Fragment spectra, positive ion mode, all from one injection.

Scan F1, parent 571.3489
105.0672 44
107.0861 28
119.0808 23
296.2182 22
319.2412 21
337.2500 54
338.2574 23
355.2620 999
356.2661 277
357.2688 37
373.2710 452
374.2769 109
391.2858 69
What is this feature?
Ion formula C30H51O10+; adduct and structure open. Much of the strong signal is not assigned to this ion. It comes off at 11.6 min.

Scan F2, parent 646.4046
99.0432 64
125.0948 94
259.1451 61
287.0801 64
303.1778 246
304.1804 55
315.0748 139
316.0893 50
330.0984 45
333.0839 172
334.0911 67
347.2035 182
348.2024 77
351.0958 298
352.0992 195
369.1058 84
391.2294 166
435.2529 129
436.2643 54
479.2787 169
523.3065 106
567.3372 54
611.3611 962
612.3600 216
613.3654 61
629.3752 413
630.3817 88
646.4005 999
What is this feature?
Losses from the precursor: NH3 to 629.3752, H2O + NH3 to 611.3611. No formula scored well. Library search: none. It comes off at 12.9 min.

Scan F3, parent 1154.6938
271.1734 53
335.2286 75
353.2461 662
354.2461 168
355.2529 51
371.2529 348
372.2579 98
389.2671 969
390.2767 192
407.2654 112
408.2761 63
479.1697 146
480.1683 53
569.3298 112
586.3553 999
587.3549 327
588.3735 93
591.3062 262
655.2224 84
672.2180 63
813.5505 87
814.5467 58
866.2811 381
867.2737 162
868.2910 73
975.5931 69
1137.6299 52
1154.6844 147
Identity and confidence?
C60H100NO20+; most likely C30H48O10 as [2M+NH4]+. No structure assigned. Likely class: Steroids and steroid derivatives. This ion alone may not settle the call. Confidence 0.81. It comes off at 12.7 min.
Assigned peaks: 353.2461 C24H33O2+; 354.2461 C16H36NO7+; 371.2529 C24H35O3+; 389.2671 C24H37O4+; 390.2767 C27H36NO+; 408.2761 C23H38NO5+; 655.2224 C30H39O16+; 672.2180 C29H38NO17+; 1154.6844 precursor

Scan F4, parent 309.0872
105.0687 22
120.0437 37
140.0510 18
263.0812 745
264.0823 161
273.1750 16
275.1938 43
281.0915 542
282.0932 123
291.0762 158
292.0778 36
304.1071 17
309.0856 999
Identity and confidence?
[M+H]+ of C17H12N2O4, probably Flazin, O=C(O)c1cc2c([nH]c3ccccc32)c(-c2ccc(CO)o2)n1. Confidence 0.73. It comes off at 12.0 min.
Assigned peaks: 120.0437 C7H6NO+ (C10H7NO3 lost); 263.0812 C16H11N2O2+ (CH2O2 lost); 281.0915 C16H13N2O3+ (CO lost); 291.0762 C17H11N2O3+ (H2O lost); 309.0856 precursor
Structure candidates for C17H12N2O4 [M+H]+, most likely first: Flazin, O=C(O)c1cc2c([nH]c3ccccc32)c(-c2ccc(CO)o2)n1: 73%; not listed: 27%

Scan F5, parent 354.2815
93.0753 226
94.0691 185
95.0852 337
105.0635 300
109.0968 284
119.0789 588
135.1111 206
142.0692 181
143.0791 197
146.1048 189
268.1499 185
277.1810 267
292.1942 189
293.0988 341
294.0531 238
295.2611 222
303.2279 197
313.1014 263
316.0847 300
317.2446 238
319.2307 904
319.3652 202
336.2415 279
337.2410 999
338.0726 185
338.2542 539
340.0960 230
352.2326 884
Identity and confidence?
Tentative composition C24H36NO+. This ion alone may not settle the call. Much of the strong signal is not assigned to this ion. It comes off at 12.8 min.

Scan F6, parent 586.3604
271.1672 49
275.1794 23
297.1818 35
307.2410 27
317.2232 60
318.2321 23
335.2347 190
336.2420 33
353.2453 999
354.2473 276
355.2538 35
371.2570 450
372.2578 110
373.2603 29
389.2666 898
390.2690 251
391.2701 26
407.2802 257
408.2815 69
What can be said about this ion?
Tentative composition C30H52NO10+. It comes off at 12.6 min.

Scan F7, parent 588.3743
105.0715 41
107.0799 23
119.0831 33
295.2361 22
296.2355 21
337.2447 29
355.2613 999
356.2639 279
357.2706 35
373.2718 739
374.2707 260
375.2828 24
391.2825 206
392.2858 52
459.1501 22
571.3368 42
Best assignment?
Ion formula C30H54NO10+; adduct and structure open. This ion alone may not settle the call. Much of the strong signal is not assigned to this ion. It comes off at 11.6 min.

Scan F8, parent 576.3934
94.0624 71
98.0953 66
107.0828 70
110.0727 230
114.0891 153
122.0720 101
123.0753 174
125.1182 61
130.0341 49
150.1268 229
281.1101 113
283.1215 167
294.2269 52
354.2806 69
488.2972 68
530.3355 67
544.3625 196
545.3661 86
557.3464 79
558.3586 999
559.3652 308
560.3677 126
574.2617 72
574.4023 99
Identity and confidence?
Losses from the precursor: NH3 to 559.3652, CH4O to 544.3625. By mass alone: 98.0953 C6H12N+. No formula scored well. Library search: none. It comes off at 11.8 min.

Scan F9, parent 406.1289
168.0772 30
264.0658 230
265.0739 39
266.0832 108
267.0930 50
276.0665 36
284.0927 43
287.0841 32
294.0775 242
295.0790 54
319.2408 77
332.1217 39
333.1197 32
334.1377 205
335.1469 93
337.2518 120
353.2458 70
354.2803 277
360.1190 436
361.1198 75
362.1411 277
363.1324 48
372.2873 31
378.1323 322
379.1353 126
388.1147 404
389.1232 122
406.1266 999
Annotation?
Tentative composition C23H20NO6+. Confidence 0.52. It comes off at 12.5 min.
Assigned peaks: 264.0658 C16H10NO3+ (C7H10O3 lost); 276.0665 C17H10NO3+ (C6H10O3 lost); 284.0927 C16H14NO4+ (C7H6O2 lost); 294.0775 C17H12NO4+ (C6H8O2 lost); 360.1190 C22H18NO4+ (CH2O2 lost); 362.1411 C22H20NO4+ (CO2 lost); 378.1323 C22H20NO5+ (CO lost); 388.1147 C23H18NO5+ (H2O lost); 406.1266 precursor

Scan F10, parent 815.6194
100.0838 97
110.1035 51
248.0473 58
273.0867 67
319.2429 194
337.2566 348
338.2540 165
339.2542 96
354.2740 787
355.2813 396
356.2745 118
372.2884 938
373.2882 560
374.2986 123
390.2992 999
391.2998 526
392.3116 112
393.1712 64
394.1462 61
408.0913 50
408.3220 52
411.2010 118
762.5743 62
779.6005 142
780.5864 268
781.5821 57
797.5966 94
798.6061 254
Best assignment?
Tentative composition C48H83N2O8+. This ion alone may not settle the call. Confidence 0.56. It comes off at 12.8 min.
Assigned peaks: 337.2566 C17H37O6+; 338.2540 C16H36NO6+; 355.2813 C21H39O4+; 356.2745 C20H38NO4+; 372.2884 C24H38NO2+; 373.2882 C28H37+; 390.2992 C24H40NO3+; 392.3116 C24H42NO3+; 408.3220 C28H42NO+; 797.5966 C48H81N2O7+ (H2O lost)

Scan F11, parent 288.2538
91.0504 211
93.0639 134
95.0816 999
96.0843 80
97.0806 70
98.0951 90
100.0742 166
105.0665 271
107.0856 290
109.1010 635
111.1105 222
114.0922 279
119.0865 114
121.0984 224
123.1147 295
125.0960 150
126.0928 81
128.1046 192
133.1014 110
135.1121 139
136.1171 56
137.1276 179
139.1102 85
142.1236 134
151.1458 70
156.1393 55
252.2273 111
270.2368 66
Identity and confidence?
C16H34NO3+; most likely C16H33NO3 as [M+H]+. No structure assigned. Much of the strong signal is not assigned to this ion. It comes off at 12.1 min.

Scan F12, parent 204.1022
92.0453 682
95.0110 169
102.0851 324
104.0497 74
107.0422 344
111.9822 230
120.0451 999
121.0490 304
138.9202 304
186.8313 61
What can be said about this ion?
Tentative composition C12H14NO2+. Much of the strong signal is not assigned to this ion. It comes off at 12.4 min.

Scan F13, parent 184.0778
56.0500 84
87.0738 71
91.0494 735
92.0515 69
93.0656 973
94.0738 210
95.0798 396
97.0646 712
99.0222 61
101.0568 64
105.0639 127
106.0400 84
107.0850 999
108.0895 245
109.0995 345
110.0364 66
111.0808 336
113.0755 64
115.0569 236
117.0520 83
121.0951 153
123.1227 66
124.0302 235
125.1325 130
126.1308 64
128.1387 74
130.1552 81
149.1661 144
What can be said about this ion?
By mass alone: 121.0951 C4H13N2O2+, 105.0639 C3H9N2O2+, 56.0500 C3H6N+. No formula scored well. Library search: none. It comes off at 13.0 min.

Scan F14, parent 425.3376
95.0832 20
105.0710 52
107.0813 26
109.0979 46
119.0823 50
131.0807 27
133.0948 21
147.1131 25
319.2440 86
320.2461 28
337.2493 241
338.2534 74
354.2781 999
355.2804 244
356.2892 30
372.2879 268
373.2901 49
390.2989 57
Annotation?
[M+NH4]+ of C24H41NO4; best candidate, uncertain: CC(CCC(N)=O)C1CCC2C3C(O)CC4CC(O)CCC4(C)C3CC(O)C12C. Likely class: Steroids and steroid derivatives. Confidence 0.63. It comes off at 12.8 min.
Assigned peaks: 105.0710 C8H9+; 119.0823 C4H11N2O2+; 337.2493 C19H33N2O3+ (C5H12O lost); 354.2781 C24H36NO+ (H9NO3 lost); 372.2879 C24H38NO2+ (2 H2O + NH3 lost); 390.2989 C24H40NO3+ (H2O + NH3 lost)
Structure candidates for C24H41NO4 [M+NH4]+, most likely first: CC(CCC(N)=O)C1CCC2C3C(O)CC4CC(O)CCC4(C)C3CC(O)C12C: 63%; not listed: 37%

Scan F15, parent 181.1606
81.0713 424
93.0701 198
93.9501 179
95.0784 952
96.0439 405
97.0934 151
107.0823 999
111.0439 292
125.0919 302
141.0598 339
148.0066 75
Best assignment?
By mass alone: 93.0701 C7H9+, 81.0713 C6H9+. No formula scored well. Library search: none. It comes off at 11.9 min.

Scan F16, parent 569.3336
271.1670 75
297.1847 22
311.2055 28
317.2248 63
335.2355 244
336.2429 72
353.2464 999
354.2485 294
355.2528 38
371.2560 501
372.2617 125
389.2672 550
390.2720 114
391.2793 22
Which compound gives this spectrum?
C30H49O10+; most likely C30H48O10 as [M+H]+. No structure assigned. Much of the strong signal is not assigned to this ion. It comes off at 12.6 min.

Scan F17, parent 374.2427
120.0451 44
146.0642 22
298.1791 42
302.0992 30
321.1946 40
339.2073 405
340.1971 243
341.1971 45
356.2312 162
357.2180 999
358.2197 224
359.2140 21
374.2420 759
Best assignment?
Losses from the precursor: H2O to 356.2312. Tentative formulas, best first: C21H32N3O3+ (score 0.70, explains 82%). Top candidate: [M+H]+ of C21H31N3O3. Assuming C21H32N3O3+: fragment formulas: 357.2180 C21H29N2O3+, 356.2312 C21H30N3O2+, 340.1971 C20H26N3O2+, 339.2073 C21H27N2O2+, 321.1946 C21H25N2O+, 298.1791 C19H24NO2+, 120.0451 C7H6NO+. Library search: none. It comes off at 12.5 min.

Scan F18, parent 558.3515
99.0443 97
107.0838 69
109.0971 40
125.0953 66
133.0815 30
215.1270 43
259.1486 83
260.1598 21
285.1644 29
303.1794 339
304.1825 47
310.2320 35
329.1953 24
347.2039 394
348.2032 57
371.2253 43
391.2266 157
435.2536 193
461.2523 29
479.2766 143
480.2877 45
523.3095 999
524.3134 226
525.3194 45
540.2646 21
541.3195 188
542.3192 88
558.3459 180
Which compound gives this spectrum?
Losses from the precursor: NH3 to 541.3195, H2O + NH3 to 523.3095. Tentative formulas, best first: C27H54NNaO7P+ (score 0.27, explains 100%). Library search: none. It comes off at 12.5 min.

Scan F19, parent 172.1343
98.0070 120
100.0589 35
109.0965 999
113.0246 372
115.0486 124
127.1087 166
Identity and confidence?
Tentative composition C9H18NO2+. This scan alone may not settle the call. Much of the strong signal is not assigned to this ion. It comes off at 12.3 min.

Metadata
Sample origin: Bacteria (unidentified marine isolate)
MS platform: micrOTOF-Q II
Sample metadata: material: bacterial culture extract; medium: A1 liquid medium; method: C18 reverse phase, ESI positive, micrOTOF-Q II; insecticidal activity class: B; extract: ethyl acetate
Project: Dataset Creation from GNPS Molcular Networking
Tags: Marine, Bacteria
